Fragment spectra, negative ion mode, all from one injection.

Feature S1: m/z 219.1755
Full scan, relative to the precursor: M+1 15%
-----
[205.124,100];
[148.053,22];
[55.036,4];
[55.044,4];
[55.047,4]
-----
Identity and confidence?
Best ion formula, uncertain: C15H23O-. Some main peaks are unassigned, so the spectrum may be mixed. RT = 0.9 min CE 40.

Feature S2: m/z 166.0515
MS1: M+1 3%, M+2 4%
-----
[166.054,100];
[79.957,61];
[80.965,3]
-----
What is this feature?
Likely formula C5H13NO3S ([M-H]-, ion C5H12NO3S-). (p = 0.82). RT = 1.0 min CE 40.
Peak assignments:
80.965 HO3S- loss of C5H11N
166.054 precursor
Ranked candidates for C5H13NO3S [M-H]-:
5-aminopentane-1-sulfonic acid, NCCCCCS(=O)(=O)O (4%)
2-(propylamino)ethanesulfonic acid, CCCNCCS(=O)(=O)O (4%)
2-methyl-1-(methylamino)propane-1-sulfonic acid, CNC(C(C)C)S(=O)(=O)O (4%)
3-amino-2-methylbutane-2-sulfonic acid, CC(N)C(C)(C)S(=O)(=O)O (4%)
none of these (84%)

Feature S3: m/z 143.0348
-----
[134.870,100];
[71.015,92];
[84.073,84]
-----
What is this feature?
Best ion formula, uncertain: C6H7O4-. The spectrum may be mixed. RT = 1.0 min CE 40.

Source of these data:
Instrument: Thermo Q Exactive HF-X Orbitrap
Method: negative ion data-dependent MS/MS
Run type: pooled QC
Run details: material: Blood (serum); chromatography: HILIC; SeQuant ZIC- pHILIC (150 x 2.1mm,5um)
Title: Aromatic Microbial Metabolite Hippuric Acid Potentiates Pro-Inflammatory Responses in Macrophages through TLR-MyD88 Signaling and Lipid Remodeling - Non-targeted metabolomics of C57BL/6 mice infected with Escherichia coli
